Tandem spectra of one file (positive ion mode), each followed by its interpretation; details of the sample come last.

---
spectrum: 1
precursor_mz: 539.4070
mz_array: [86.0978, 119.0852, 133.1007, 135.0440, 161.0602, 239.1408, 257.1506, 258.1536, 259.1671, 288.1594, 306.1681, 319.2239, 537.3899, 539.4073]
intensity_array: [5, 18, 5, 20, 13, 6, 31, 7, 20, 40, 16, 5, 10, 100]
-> Small ions: 133.1007 C10H13+, 119.0852 C9H11+. Eluted at 618 s.

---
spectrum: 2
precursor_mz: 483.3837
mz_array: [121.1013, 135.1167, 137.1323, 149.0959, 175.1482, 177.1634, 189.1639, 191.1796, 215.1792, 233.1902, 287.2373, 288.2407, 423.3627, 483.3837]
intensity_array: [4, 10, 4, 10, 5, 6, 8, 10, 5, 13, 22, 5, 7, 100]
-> Neutral losses: C2H4O2 to 423.3627. Main product ions: 287.2373 C20H31O+, 233.1902 C16H25O+, 135.1167 C10H15+. [M+H]+ of C32H50O3; a weak lead is CC(=O)OC1CCC2(C)C(CCC3(C)C2C(=O)C=C2C4C(C)C(C)CCC4(C)CCC23C)C1(C)C or something close to it. (p = 0.51). Eluted at 612 s.
Possible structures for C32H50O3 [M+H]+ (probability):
CC(=O)OC1CCC2(C)C(CCC3(C)C2C(=O)C=C2C4C(C)C(C)CCC4(C)CCC23C)C1(C)C 17%
CC(=O)OC1CCC2(C)C(CCC3(C)C2C(=O)C=C2C4CC(C)(C)CCC4(C)CCC23C)C1(C)C 9%
CC(=O)OC1CCC2(C)C3=CC(=O)C4C5CC(C)(C)CCC5(C)CCC4(C)C3(C)CCC2C1(C)C 4%
CC(=O)OC1CCC2(C)C(CCC3(C)C2C(=O)C=C2C4C(C(C)C)CCC4(C)CCC23C)C1(C)C 4%
something else 66%

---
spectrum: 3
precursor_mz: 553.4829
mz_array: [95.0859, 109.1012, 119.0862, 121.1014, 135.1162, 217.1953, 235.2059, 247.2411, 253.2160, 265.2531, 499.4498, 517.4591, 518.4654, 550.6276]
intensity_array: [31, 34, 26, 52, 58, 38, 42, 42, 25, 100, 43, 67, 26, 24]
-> Neutral losses: 3 H2O to 499.4498. Fragments: 265.2531 C18H33O+, 135.1162 C10H15+, 121.1014 C9H13+. Likely formula C34H64O5 ([M+H]+, ion C34H65O5+). Class: Fatty Acyls. (p = 0.90). Eluted at 619 s.
Possible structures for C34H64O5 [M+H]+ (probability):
CCCCCCCCC=CCCCCCCCC(=O)OCCCCCCC(O)CCCCCCCCC(=O)O (in silico) 6%
CCCCCCCCC=CCCCCCCCC(=O)OCCCCCCCC(O)CCCCCCCC(=O)O (in silico) 5%
something else 89%

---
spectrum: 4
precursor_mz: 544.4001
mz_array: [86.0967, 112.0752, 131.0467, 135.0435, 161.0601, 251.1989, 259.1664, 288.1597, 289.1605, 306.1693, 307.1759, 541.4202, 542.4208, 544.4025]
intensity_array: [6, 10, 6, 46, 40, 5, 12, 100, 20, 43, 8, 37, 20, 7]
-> Fragment formulas: 288.1597 C17H22NO3+, 135.0435 C8H7O2+. Ion formula probably C33H54NO5+. (p = 0.82). Eluted at 620 s.

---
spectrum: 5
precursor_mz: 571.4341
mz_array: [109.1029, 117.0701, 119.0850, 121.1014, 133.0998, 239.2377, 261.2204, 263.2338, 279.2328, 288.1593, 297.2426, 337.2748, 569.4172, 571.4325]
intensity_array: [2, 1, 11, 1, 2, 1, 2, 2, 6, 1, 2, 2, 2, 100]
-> Ion formula probably C34H60NaO5+. Another ion of the same compound would help confirm this. (p = 0.70). Eluted at 605 s.

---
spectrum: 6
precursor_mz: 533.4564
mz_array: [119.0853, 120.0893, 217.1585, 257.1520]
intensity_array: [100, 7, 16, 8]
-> Ion formula probably C34H61O4+. Another ion of the same compound would help confirm this. (p = 0.78). Eluted at 599 s.

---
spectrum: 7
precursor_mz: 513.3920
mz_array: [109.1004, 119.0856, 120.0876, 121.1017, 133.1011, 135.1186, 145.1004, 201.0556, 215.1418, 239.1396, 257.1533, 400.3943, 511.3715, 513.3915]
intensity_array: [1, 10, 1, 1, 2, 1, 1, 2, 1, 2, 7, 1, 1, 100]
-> Peaks explained: 257.1533 C17H21O2+, 133.1011 C10H13+, 119.0856 C9H11+. Ion formula probably C31H54NaO4+. (p = 0.53). Eluted at 619 s.

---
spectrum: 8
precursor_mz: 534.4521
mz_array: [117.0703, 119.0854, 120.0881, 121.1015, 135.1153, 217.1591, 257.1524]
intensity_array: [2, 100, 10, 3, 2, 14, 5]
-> Fragments: 217.1591 C15H21O+, 119.0854 C9H11+. Ion formula probably C33H60NO4+. (p = 0.81). Eluted at 626 s.

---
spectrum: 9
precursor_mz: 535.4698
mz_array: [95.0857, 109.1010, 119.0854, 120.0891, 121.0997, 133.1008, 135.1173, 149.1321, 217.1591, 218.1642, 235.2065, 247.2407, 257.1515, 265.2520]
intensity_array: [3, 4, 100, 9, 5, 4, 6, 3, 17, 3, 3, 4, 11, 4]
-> Ion formula probably C34H63O4+. Another ion of the same compound would help confirm this. (p = 0.50). Eluted at 623 s.

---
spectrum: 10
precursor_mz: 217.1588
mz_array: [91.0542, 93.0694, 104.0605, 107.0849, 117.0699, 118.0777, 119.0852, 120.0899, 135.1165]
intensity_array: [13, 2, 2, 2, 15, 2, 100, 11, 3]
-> Main product ions: 119.0852 C9H11+, 117.0699 C9H9+, 91.0542 C7H7+. [M+H]+ of C15H20O; a weak lead is ar-Turmerone, CC(C)=CC(=O)CC(C)c1ccc(C)cc1 or something close to it. (p = 0.50). Eluted at 625 s.
Possible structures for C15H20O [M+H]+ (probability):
ar-Turmerone, CC(C)=CC(=O)CC(C)c1ccc(C)cc1 46%
something else 54%

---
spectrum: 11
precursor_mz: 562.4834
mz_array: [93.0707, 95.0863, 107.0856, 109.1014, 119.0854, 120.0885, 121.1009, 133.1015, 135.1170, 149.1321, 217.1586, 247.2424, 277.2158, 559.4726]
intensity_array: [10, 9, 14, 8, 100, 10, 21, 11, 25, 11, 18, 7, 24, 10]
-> Likely formula C35H60O4 ([M+NH4]+, ion C35H64NO4+). (p = 0.82). Eluted at 626 s.
Possible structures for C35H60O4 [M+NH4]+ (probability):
CCC=CCC=CCC=CCC=CCCCCC(=O)OC(CCCCCC)CCCCCCCCCC(=O)O 10%
CCC=CCC=CCC=CCC=CCCCCC(=O)OC(CCCCCCCCCC)CCCCCC(=O)O 10%
CCC=CCC=CC(C=CCCCCCCCC(=O)O)OC(=O)CCCCCCCC=CCCCCCCC (in silico) 5%
CCC=CCC=CCC=CCC=CCCCCC(=O)OC(C)CCCCCCCCCCCCCCC(=O)O 4%
CCCCCC=CCC=CCC=CCC=CCCCC(=O)OC(CCCCCCCCCCCC)CC(=O)O 4%
something else 67%

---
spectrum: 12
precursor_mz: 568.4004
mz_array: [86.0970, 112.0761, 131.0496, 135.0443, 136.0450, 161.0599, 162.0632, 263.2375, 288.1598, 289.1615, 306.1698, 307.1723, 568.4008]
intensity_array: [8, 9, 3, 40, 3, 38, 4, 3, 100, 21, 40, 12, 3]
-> Small ions: 112.0761 C6H10NO+, 86.0970 C5H12N+. Eluted at 600 s.

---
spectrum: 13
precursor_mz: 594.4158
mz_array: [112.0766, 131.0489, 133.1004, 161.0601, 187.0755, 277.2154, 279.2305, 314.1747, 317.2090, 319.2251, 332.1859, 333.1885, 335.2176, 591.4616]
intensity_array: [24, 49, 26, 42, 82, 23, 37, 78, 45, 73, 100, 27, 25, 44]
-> No annotation. Eluted at 612 s.

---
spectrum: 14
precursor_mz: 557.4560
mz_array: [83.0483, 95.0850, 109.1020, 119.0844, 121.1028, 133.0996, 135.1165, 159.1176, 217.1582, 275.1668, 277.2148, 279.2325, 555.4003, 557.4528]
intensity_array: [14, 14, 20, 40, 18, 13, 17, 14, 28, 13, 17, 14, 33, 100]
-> Small ions: 135.1165 C10H15+, 95.0850 C7H11+. Eluted at 597 s.

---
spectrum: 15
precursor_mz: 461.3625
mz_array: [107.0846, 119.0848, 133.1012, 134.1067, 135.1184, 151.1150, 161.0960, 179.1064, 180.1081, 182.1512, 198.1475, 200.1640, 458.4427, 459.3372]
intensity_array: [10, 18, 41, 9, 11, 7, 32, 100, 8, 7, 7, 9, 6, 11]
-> Small ions: 133.1012 C10H13+. Tentative formulas, best first: C29H49O4+ 0.17. Eluted at 610 s.

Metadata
Source given for the study: food metagenome
Mass spectrometer: maXis
Study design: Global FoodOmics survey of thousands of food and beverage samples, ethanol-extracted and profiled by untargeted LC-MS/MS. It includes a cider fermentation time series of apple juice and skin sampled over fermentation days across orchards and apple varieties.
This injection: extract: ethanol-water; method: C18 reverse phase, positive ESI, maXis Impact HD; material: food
Project: GFOP - Food - Plate1-26;28
